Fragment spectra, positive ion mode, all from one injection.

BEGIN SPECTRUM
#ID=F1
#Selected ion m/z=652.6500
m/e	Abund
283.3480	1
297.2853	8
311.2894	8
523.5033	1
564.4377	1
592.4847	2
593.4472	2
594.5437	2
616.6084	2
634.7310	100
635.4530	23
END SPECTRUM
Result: Ion formula probably C42H84NO3+. The selected precursor is its M+2 isotope peak. Eluted at 1525 s.

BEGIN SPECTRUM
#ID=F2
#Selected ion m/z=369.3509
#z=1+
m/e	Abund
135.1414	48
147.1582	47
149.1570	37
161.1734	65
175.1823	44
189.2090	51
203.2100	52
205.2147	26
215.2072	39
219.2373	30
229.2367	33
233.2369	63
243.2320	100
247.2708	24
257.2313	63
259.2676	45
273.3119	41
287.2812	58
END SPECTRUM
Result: Ion formula probably C27H45+. A better scan would help confirm this. Some main peaks are unassigned, so the spectrum may be mixed. Eluted at 1526 s.

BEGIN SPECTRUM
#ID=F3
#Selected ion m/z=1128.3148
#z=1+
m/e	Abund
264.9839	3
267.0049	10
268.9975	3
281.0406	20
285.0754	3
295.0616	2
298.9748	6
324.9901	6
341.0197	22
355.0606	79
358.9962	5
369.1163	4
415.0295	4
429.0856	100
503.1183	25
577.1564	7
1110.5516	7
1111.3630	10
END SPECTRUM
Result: Reads as siloxane background ion. A better scan would help confirm this. (p = 0.93). Eluted at 1533 s.

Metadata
Species: Homo sapiens
MS platform: LTQ Velos ETD
Run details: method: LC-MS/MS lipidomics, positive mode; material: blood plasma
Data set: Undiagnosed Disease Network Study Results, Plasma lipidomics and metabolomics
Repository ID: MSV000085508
